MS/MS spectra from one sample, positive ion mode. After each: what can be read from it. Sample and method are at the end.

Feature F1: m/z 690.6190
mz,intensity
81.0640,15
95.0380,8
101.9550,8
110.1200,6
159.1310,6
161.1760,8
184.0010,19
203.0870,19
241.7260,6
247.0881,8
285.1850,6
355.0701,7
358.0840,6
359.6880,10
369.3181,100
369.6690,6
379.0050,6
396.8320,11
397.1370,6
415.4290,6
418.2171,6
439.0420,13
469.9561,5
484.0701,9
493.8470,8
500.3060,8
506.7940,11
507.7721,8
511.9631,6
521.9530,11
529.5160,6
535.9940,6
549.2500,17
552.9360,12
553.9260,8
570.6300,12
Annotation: Best ion formula, uncertain: C47H80NO2+. This scan alone may not settle the call. tR 3290 s.

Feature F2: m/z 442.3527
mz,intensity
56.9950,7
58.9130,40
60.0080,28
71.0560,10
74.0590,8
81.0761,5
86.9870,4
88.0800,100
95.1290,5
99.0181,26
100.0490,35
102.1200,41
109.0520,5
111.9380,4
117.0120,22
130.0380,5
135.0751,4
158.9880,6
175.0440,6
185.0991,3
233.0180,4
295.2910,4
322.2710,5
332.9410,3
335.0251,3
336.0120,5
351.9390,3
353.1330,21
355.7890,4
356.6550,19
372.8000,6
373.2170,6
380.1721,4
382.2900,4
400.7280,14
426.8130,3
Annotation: Best ion formula, uncertain: C25H48NO5+. Some main peaks are unassigned, so the spectrum may be mixed. tR 3290 s.

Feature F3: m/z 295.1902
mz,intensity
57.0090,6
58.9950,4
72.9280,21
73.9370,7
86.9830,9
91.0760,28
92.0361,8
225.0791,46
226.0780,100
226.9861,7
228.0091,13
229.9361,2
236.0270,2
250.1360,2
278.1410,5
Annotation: Best ion formula, uncertain: C17H27O4+. This ion alone may not settle the call. Some main peaks are unassigned, so the spectrum may be mixed. tR 3291 s.

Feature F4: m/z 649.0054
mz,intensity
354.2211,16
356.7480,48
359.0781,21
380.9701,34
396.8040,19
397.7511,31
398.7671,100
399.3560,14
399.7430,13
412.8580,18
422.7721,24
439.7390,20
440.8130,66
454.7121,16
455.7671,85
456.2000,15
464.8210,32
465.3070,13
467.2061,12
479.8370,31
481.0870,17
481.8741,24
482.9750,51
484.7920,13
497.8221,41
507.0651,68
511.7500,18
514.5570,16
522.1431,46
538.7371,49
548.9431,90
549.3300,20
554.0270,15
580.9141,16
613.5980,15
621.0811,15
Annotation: Reads as inorganic or metal-containing ion. (p = 0.65). tR 3291 s.

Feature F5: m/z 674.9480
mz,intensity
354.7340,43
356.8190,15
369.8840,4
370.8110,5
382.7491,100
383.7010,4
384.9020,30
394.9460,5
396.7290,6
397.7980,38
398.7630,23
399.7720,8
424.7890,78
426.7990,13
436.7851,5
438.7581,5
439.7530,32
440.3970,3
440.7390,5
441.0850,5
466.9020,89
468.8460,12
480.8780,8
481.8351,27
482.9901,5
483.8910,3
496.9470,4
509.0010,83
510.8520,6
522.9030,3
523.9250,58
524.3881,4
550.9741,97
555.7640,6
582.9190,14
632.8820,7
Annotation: Reads as inorganic or metal-containing ion. (p = 0.65). tR 3291 s.

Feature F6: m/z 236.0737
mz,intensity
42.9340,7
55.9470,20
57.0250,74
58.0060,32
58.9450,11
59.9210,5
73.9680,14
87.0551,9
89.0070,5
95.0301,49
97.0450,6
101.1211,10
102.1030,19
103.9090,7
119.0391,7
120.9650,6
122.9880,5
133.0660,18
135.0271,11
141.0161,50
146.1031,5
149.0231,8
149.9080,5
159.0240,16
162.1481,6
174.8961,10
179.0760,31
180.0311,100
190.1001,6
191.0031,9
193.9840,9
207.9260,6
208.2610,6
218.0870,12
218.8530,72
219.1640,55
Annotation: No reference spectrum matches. No formula scored well. tR 3291 s.

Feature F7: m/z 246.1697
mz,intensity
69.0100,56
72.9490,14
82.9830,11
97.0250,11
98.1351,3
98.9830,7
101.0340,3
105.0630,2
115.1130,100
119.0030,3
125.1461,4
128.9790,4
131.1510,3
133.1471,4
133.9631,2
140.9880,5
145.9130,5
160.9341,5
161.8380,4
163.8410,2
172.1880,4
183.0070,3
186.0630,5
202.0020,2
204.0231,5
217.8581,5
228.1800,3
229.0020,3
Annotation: Best ion formula, uncertain: C12H24NO4+. tR 3291 s.

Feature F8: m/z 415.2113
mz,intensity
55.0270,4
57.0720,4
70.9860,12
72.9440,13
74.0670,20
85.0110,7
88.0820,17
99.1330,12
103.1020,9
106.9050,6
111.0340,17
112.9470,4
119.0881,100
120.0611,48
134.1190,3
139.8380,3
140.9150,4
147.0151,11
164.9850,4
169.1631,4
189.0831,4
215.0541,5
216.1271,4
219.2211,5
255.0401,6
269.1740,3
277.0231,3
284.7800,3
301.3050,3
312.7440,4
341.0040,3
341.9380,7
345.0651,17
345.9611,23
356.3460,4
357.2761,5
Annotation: Best ion formula, uncertain: C24H31O6+. This scan alone may not settle the call. Some main peaks are unassigned, so the spectrum may be mixed. tR 3292 s.

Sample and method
Organism: Homo sapiens
Acquired on: Orbitrap Eclipse
Method: MS/MS in quadrupole linear ion trap
Material: plasma (NIST SRM 1950 reference material)
Project: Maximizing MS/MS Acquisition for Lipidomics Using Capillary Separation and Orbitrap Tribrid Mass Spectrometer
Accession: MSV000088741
